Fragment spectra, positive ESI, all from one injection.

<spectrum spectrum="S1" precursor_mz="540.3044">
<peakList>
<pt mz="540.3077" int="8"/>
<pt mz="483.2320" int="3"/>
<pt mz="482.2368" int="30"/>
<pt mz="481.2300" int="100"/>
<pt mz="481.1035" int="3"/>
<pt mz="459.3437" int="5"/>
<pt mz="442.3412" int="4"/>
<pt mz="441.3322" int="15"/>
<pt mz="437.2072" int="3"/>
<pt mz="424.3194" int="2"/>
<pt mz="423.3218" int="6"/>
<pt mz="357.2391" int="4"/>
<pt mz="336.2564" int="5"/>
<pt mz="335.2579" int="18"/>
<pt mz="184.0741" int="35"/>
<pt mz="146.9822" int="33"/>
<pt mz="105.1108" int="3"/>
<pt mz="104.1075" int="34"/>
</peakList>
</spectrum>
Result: Probably LPC 18:3, C26H48NO7P, as [M+Na]+. Confidence 0.88. Retention 5.5 min.
Peak assignments: 104.1075: C5H14NO+ | 146.9822: C2H5NaO4P+ | 481.2300: C23H39NaO7P+ | 540.3077: C26H48NNaO7P+ precursor

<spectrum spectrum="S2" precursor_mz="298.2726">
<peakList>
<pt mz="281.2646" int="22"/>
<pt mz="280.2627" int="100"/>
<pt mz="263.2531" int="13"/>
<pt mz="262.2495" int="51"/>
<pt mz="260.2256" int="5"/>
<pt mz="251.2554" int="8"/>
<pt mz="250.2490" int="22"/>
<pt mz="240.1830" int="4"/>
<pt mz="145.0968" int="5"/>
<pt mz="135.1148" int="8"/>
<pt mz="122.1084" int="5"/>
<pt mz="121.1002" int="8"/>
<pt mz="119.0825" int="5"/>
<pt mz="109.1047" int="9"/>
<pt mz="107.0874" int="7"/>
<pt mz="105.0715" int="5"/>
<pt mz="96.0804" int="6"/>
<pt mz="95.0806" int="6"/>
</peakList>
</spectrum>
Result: Ion formula C18H36NO2+; adduct and structure open. A better scan would help confirm this. Retention 5.2 min.

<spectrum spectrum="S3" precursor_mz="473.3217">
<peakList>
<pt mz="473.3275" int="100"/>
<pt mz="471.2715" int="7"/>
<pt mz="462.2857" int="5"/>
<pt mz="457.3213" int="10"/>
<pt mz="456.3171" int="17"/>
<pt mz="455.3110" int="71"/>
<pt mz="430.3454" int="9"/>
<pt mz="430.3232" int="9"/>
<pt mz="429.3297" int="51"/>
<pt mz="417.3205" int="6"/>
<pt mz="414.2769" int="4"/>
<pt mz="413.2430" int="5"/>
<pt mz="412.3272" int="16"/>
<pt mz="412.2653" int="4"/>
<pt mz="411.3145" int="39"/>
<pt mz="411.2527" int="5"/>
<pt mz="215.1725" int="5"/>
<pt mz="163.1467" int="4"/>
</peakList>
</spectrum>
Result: Tentative composition C27H46NaO5+. A better scan would help confirm this. Retention 5.7 min.

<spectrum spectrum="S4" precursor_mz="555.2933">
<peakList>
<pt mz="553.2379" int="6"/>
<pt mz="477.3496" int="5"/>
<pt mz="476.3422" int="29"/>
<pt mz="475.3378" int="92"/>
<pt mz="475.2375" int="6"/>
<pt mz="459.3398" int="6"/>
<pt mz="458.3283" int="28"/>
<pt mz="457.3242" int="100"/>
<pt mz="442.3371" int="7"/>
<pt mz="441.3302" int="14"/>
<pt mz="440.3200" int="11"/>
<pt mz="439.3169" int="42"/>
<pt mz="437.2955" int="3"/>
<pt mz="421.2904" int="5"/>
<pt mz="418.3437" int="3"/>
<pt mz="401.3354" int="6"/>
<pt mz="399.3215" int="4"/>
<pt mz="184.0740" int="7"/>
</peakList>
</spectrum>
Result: Ion formula C27H48NaO8S+; adduct and structure open. A better scan would help confirm this. Some main peaks are unassigned, so the spectrum may be mixed. Retention 4.9 min.

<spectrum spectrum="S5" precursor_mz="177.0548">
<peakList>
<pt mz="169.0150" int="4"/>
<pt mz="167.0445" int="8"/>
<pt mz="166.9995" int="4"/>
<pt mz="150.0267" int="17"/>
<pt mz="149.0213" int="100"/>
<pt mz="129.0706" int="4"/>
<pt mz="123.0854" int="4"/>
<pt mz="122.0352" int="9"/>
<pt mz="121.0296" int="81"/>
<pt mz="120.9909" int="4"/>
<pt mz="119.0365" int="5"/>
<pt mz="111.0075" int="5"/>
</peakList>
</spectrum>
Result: Ion formula C10H9O3+; adduct and structure open. A better scan would help confirm this. Some main peaks are unassigned, so the spectrum may be mixed. Retention 4.9 min.

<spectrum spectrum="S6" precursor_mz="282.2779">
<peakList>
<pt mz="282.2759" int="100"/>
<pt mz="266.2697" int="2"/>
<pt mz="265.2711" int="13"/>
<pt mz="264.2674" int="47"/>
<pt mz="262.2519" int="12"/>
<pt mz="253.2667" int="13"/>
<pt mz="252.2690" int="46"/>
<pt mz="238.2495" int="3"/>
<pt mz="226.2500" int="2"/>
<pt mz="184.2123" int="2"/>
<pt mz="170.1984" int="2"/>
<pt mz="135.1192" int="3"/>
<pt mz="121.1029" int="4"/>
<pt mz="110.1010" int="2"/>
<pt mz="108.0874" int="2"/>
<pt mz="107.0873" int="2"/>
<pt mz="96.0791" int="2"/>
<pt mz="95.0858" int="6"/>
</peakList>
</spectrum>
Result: Losses from the precursor: H2O to 264.2674, CH2O to 252.2690. Ranked ion formulas (unconfirmed): C18H36NO+ (score 0.90, explains 42%). Under C18H36NO+: fragments: 264.2674 C18H34N+, 252.2690 C17H34N+, 95.0858 C7H11+. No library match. Retention 5.4 min.

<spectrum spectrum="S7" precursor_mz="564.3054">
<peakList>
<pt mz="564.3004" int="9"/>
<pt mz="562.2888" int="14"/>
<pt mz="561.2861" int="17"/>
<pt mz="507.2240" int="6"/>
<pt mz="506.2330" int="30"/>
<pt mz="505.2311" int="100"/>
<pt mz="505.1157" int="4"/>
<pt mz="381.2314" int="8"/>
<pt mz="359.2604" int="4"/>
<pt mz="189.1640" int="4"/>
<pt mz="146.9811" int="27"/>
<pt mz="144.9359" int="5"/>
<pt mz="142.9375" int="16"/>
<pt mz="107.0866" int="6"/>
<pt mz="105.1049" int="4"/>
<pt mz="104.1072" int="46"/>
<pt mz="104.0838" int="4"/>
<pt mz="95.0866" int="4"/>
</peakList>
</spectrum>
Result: Probably LPC 20:5, C28H48NO7P, as [M+Na]+. Confidence 0.73. Retention 5.5 min.
Peak assignments: 104.1072: C5H14NO+ | 107.0866: C8H11+ | 146.9811: C2H5NaO4P+ | 189.1640: C14H21+ | 505.2311: C25H39NaO7P+ | 564.3004: C28H48NNaO7P+ precursor

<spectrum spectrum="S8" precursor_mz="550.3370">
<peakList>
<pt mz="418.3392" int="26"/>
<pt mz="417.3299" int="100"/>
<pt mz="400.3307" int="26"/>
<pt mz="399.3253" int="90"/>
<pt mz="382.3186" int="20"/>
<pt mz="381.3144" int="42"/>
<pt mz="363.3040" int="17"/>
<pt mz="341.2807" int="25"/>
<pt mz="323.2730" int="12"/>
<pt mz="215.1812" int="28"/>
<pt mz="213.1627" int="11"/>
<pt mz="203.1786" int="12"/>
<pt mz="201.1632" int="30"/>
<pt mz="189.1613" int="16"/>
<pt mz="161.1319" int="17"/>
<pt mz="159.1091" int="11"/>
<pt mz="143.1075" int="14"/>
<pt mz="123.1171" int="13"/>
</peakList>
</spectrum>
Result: Ion formula C27H52NO8S+; adduct and structure open. Retention 5.0 min.

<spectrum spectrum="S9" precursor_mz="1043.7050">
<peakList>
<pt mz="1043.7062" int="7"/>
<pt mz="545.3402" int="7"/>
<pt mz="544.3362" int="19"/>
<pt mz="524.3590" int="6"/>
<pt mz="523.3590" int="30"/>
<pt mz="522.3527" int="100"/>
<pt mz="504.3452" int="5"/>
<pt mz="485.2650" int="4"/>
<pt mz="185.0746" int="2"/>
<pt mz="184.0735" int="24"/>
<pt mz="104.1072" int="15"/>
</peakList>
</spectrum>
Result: Ion formula C52H105N2O14P2+; adduct and structure open. Some main peaks are unassigned, so the spectrum may be mixed. Retention 6.1 min.

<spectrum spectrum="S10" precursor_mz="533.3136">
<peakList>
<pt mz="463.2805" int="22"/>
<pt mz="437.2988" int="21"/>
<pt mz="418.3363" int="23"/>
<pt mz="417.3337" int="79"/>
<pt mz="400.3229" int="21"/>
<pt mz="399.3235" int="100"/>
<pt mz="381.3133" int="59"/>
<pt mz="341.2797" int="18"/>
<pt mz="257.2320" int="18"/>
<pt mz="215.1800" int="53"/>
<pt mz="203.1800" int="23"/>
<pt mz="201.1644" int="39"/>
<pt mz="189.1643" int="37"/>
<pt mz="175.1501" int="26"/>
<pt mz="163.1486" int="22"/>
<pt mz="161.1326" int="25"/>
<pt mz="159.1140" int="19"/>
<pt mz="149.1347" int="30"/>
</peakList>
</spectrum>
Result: Likely formula C27H48O8S ([M+H]+, ion C27H49O8S+). Some main peaks are unassigned, so the spectrum may be mixed. Retention 5.0 min.

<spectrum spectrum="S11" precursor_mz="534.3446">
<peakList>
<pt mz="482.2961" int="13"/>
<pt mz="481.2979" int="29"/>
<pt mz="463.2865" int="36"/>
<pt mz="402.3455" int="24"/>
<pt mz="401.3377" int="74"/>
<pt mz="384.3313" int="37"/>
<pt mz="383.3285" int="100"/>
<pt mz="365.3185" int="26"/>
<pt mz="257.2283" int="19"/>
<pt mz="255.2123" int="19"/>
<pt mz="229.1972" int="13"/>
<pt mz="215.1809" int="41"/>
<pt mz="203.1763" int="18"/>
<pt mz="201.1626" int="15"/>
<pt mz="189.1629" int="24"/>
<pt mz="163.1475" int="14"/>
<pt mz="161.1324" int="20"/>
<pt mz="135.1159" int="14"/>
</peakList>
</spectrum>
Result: Ion formula C27H52NO7S+; adduct and structure open. A better scan would help confirm this. Confidence 0.98. Retention 5.3 min.
Peak assignments: 135.1159: C10H15+ | 161.1324: C12H17+ | 163.1475: C12H19+ | 189.1629: C14H21+ | 201.1626: C15H21+ | 229.1972: C14H29S+ | 463.2865: C27H43O4S+ | 481.2979: C27H45O5S+ | 482.2961: C26H44NO5S+

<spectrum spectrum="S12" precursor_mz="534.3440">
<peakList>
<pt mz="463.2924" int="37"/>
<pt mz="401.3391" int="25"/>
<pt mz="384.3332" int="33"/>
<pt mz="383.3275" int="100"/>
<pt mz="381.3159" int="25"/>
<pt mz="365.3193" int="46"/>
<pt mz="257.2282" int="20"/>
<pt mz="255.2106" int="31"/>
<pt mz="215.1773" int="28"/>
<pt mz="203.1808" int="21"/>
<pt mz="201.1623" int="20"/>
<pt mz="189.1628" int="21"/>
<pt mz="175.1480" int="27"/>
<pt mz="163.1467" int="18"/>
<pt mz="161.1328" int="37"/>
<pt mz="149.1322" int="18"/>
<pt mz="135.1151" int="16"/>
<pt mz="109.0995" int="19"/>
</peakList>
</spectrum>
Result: Tentative composition C27H52NO7S+. Retention 4.9 min.

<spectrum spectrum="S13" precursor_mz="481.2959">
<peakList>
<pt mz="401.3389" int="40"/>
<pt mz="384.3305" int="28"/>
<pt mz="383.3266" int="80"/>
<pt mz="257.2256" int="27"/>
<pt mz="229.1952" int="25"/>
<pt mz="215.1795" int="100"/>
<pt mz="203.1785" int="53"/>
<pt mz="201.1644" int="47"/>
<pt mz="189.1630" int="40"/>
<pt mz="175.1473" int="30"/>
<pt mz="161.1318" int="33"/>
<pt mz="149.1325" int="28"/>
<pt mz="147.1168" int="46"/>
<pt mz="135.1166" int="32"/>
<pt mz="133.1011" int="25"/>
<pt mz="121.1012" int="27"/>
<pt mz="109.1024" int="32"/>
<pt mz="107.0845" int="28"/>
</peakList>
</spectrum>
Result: Tentative composition C27H45O5S+. Likely class: Steroids and steroid derivatives. Confidence 0.67. Retention 5.4 min.
Peak assignments: 107.0845: C8H11+ | 109.1024: C8H13+ | 121.1012: C9H13+ | 133.1011: C10H13+ | 135.1166: C10H15+ | 147.1168: C11H15+ | 149.1325: C11H17+ | 161.1318: C12H17+ | 175.1473: C13H19+ | 189.1630: C14H21+ | 201.1644: C15H21+ | 203.1785: C15H23+ | 215.1795: C16H23+ | 229.1952: C17H25+ | 257.2256: C19H29+ | 401.3389: C27H45O2+

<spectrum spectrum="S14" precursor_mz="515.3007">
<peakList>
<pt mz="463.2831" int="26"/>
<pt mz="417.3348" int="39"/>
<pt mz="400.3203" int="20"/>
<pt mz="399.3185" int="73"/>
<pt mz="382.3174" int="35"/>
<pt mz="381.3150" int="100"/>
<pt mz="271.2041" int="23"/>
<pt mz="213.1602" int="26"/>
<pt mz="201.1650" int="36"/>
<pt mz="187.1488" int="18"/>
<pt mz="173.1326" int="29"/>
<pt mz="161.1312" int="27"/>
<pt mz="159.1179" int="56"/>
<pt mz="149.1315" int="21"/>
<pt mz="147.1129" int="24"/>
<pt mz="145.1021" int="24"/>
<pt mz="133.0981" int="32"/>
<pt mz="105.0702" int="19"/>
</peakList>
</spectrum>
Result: Ion formula C27H47O7S+; adduct and structure open. Retention 4.9 min.

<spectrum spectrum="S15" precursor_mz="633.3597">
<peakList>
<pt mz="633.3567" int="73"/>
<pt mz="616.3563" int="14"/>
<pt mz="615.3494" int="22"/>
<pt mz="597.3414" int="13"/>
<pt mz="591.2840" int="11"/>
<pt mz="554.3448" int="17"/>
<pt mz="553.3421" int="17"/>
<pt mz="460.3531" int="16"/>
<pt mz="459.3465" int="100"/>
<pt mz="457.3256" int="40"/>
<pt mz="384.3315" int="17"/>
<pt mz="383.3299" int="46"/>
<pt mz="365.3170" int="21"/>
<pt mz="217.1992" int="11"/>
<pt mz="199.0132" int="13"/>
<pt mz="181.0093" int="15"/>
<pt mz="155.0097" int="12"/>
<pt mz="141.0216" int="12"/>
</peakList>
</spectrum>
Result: Tentative composition C33H54NaO10+. Confidence 0.54. Retention 5.1 min.
Peak assignments: 181.0093: C6H6NaO5+ | 457.3256: C27H46NaO4+ | 615.3494: C33H52NaO9+ | 633.3567: C33H54NaO10+ precursor

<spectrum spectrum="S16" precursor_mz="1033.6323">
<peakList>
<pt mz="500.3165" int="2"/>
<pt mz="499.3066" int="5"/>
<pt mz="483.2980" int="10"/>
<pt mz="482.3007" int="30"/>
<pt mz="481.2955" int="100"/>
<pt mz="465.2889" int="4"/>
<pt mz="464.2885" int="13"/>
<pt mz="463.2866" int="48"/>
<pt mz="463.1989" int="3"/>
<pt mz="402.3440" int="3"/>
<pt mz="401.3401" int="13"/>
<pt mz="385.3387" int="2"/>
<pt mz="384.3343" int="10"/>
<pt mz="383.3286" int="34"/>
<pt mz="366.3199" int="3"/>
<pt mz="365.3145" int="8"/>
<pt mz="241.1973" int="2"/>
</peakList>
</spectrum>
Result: Tentative composition C54H97O14S2+. Confidence 0.83. Retention 5.0 min.
Peak assignments: 383.3286: C27H43O+ | 401.3401: C27H45O2+

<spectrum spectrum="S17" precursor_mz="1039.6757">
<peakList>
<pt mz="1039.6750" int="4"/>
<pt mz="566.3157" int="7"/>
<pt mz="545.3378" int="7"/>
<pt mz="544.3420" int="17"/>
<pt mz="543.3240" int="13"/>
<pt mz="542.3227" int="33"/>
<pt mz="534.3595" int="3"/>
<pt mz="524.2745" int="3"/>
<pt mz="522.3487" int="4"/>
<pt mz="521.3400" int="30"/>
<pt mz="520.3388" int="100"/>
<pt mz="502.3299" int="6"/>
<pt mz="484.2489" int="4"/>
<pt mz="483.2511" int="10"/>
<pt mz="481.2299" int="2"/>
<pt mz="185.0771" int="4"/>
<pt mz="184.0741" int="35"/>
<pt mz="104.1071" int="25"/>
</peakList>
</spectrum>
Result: Tentative composition C52H101N2O14P2+. Some main peaks are unassigned, so the spectrum may be mixed. Retention 5.8 min.

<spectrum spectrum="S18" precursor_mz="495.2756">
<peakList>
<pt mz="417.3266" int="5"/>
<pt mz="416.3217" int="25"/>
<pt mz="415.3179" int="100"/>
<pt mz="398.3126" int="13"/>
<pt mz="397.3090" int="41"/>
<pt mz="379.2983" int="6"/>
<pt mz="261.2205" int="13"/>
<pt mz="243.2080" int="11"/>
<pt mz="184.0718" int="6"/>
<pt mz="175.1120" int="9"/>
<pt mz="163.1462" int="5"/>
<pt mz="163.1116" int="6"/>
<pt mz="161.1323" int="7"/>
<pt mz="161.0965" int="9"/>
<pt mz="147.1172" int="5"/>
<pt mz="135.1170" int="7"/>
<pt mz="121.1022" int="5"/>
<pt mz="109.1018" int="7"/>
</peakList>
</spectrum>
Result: Tentative composition C27H43O6S+. Confidence 0.58. Retention 5.7 min.
Peak assignments: 109.1018: C8H13+ | 121.1022: C9H13+ | 135.1170: C10H15+ | 147.1172: C11H15+ | 161.0965: C11H13O+ | 161.1323: C12H17+ | 163.1116: C11H15O+ | 175.1120: C12H15O+ | 261.2205: C18H29O+ | 397.3090: C27H41O2+ | 415.3179: C27H43O3+

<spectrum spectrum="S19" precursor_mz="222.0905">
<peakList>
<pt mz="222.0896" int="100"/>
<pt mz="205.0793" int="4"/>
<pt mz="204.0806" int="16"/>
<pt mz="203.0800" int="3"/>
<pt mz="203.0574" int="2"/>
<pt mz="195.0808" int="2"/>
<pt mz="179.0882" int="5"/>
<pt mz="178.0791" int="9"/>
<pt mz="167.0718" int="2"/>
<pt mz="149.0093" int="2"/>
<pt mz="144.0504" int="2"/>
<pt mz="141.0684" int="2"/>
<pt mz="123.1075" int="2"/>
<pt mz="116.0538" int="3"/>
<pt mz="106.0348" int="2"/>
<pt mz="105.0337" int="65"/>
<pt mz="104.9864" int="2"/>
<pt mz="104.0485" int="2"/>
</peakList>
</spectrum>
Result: Likely formula C15H11NO ([M+H]+, ion C15H12NO+). A better scan would help confirm this. Confidence 0.93. Retention 5.8 min.
Ranked candidates for C15H11NO [M+H]+: 2,5-Diphenyloxazole, c1ccc(-c2cnc(-c3ccccc3)o2)cc1 43% | 3-phenylisochromen-1-imine, N=c1oc(-c2ccccc2)cc2ccccc12 7% | 3-oxo-2,3-diphenylpropanenitrile, N#CC(C(=O)c1ccccc1)c1ccccc1 7% | other 43%
Peak assignments: 105.0337: C7H5O+ | 204.0806: C15H10N+ | 222.0896: C15H12NO+ precursor

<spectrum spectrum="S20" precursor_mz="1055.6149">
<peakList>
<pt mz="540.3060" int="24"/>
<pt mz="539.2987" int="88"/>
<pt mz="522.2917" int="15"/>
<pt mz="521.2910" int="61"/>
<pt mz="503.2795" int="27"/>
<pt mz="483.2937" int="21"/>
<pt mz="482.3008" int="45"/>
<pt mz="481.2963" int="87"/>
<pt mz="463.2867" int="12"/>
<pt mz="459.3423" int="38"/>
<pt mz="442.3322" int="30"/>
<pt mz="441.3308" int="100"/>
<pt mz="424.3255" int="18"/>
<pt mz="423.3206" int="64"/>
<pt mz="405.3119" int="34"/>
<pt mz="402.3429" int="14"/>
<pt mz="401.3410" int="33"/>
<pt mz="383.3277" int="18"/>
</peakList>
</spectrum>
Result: Tentative composition C54H96NaO14S2+. Confidence 0.69. Retention 5.3 min.
Peak assignments: 423.3206: C27H44NaO2+ | 441.3308: C27H46NaO3+ | 459.3423: C27H48NaO4+

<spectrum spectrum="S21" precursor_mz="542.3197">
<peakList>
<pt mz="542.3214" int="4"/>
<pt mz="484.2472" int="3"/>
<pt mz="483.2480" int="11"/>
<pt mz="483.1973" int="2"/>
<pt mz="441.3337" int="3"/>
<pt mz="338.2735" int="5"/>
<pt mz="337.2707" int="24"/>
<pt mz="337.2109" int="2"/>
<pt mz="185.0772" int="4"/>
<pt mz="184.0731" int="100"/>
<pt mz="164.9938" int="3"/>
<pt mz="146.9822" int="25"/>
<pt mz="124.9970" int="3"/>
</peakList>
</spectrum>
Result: Tentative composition C26H50NNaO7P+. Confidence 0.87. Retention 5.7 min.
Peak assignments: 146.9822: C2H5NaO4P+ | 483.2480: C23H41NaO7P+ | 542.3214: C26H50NNaO7P+ precursor

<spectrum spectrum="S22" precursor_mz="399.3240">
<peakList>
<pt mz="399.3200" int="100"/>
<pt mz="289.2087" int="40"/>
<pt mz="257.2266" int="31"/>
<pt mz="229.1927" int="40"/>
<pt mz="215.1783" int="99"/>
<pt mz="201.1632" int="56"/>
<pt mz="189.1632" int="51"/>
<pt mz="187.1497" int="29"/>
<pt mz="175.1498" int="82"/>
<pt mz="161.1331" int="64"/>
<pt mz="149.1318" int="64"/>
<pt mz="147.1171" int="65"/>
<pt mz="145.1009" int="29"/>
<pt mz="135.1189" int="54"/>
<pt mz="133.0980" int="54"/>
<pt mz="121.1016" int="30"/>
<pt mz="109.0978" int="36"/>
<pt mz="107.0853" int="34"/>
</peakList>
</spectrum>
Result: Fragments with one fitting formula: 161.1331 C12H17+, 147.1171 C11H15+, 145.1009 C11H13+, 121.1016 C9H13+, 107.0853 C8H11+. No confident formula. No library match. Retention 5.8 min.

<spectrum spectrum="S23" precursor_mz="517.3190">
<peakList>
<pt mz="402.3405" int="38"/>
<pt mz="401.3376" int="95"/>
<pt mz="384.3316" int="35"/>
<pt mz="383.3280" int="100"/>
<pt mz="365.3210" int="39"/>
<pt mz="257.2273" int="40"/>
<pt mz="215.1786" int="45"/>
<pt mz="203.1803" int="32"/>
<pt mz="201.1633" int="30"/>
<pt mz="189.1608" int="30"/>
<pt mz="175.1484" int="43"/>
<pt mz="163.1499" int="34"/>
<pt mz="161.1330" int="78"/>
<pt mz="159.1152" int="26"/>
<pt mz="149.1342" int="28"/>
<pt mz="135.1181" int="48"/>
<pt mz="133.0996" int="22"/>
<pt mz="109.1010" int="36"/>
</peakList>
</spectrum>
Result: Likely formula C27H48O7S ([M+H]+, ion C27H49O7S+). Likely class: Steroids and steroid derivatives. Confidence 0.95. Retention 4.9 min.
Peak assignments: 109.1010: C8H13+ | 135.1181: C10H15+ | 161.1330: C12H17+ | 175.1484: C13H19+ | 201.1633: C15H21+ | 203.1803: C15H23+ | 215.1786: C16H23+ | 257.2273: C19H29+ | 365.3210: C24H45S+

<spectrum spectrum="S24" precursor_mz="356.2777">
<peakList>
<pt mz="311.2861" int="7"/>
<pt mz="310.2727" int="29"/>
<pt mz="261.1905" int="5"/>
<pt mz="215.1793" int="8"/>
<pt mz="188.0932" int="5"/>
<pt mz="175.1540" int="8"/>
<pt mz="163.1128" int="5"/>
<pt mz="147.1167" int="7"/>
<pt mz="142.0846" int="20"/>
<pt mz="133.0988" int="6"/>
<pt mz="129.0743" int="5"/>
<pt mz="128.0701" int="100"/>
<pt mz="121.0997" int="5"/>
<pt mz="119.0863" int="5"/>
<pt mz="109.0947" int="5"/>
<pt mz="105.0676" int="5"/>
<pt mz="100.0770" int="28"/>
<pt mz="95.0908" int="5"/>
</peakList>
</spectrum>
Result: Likely formula C20H37NO4 ([M+H]+, ion C20H38NO4+). Confidence 0.76. Retention 5.6 min.
Peak assignments: 100.0770: C5H10NO+ | 119.0863: C9H11+ | 128.0701: C6H10NO2+ | 147.1167: C11H15+ | 163.1128: C11H15O+ | 188.0932: C8H14NO4+ | 310.2727: C19H36NO2+

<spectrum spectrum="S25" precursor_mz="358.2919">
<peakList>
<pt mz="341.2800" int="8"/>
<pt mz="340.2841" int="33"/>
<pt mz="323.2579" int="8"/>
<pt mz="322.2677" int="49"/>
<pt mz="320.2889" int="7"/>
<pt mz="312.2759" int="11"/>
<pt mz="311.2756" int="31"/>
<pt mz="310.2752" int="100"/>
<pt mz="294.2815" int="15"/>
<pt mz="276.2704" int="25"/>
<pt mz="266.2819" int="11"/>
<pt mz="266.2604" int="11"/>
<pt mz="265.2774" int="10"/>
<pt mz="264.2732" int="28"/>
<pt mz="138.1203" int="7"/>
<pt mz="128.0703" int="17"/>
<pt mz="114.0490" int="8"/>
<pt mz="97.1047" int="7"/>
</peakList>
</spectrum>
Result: Tentative composition C20H40NO4+. Confidence 0.80. Retention 5.6 min.
Peak assignments: 128.0703: C6H10NO2+ | 266.2819: C18H36N+ | 276.2704: C19H34N+ | 294.2815: C19H36NO+ | 310.2752: C19H36NO2+ | 323.2579: C20H35O3+ | 340.2841: C20H38NO3+

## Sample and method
Source given for the study: animalia
Instrument: maXis
Preparation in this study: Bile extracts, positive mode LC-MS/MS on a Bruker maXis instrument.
Material: bile
Method: positive mode LC-MS/MS, maXis
Title: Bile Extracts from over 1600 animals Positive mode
Tags: Bile Acids, Animals, Bile Salts
